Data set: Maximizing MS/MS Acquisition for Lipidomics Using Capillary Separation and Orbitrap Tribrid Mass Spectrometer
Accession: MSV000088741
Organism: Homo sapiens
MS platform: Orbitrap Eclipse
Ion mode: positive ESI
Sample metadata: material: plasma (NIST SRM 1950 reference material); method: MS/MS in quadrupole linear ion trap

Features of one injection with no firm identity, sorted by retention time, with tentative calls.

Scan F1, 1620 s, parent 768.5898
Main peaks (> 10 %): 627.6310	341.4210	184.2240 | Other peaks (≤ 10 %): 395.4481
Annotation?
Tentatively the lipid PC 36:2 (C44H84NO8P, [M+H-H2O]+). Much of the strong signal is not assigned to this ion.

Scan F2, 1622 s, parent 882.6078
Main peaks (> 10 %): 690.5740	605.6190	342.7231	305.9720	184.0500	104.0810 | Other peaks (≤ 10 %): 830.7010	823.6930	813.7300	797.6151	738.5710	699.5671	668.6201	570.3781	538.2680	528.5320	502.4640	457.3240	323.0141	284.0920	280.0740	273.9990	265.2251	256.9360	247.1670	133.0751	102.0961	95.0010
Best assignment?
Formula: undetermined. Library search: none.

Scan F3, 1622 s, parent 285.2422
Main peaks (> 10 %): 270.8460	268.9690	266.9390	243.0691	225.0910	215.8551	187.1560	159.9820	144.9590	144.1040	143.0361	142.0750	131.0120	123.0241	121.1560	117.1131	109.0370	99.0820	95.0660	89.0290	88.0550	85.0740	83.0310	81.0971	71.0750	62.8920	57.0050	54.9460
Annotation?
Formula: undetermined. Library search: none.

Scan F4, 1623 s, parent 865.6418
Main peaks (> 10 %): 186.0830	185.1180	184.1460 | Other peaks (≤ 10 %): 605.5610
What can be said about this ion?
Best ion formula, uncertain: C49H90N2O8P+. This ion alone may not settle the call.

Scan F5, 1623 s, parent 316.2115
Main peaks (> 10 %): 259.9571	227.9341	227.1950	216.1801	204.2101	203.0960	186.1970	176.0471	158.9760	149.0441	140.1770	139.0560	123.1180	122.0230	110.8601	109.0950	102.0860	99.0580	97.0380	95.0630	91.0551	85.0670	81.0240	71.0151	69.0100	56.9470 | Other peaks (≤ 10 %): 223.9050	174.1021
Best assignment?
Formula: undetermined. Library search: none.

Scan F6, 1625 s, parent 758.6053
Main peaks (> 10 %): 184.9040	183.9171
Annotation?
Best ion formula, uncertain: C43H85NO7P+. Much of the strong signal is not assigned to this ion.

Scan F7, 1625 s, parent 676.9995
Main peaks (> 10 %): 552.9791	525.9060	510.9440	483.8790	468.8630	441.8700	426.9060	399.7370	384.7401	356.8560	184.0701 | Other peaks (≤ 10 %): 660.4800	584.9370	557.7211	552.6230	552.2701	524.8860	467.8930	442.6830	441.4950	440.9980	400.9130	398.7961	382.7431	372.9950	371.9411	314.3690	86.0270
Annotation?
Likely inorganic or metal-containing ion.

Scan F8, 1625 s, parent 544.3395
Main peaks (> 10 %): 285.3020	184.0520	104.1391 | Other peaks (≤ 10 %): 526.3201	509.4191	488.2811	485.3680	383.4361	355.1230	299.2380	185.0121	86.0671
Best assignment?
Best ion formula, uncertain: C28H51NO7P+.

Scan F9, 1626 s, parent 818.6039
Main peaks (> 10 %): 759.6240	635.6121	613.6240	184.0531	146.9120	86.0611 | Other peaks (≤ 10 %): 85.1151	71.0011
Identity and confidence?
Composition C46H86NNaO7P+; not identified further. A better scan would help confirm this.

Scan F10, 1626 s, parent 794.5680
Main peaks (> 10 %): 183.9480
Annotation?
Best ion formula, uncertain: C43H82NNaO8P+. This ion alone may not settle the call. Much of the strong signal is not assigned to this ion.

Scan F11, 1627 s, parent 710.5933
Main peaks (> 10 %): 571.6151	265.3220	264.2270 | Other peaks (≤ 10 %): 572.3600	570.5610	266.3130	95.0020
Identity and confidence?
Tentative formulas, best first: C42H80NO7+ (35% of fragment height). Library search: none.

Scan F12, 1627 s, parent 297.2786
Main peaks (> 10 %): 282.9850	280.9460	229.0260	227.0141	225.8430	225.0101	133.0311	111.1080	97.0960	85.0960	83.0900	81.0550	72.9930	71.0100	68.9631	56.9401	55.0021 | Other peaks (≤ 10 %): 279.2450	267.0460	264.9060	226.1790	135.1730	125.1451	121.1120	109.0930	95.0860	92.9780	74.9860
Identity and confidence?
Best ion formula, uncertain: C19H37O2+. Much of the strong signal is not assigned to this ion.

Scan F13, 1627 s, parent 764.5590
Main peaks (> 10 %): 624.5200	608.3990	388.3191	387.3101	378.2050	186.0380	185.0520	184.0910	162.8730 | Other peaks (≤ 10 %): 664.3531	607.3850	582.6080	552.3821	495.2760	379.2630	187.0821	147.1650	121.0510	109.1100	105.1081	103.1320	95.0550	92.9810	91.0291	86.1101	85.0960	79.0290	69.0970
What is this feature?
Best ion formula, uncertain: C44H79NO7P+.

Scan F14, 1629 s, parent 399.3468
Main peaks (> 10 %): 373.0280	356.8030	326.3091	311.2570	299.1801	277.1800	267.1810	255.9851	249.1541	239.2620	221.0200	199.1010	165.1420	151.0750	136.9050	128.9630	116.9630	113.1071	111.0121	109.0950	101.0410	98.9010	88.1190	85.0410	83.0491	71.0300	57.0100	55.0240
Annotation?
Best ion formula, uncertain: C24H47O4+. A better scan would help confirm this. Much of the strong signal is not assigned to this ion.

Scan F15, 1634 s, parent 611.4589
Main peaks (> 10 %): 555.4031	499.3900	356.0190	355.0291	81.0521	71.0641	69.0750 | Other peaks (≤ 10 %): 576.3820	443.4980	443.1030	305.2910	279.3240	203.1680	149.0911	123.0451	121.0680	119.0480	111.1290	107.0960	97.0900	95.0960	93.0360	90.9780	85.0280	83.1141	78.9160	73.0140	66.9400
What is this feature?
Formula: undetermined. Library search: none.
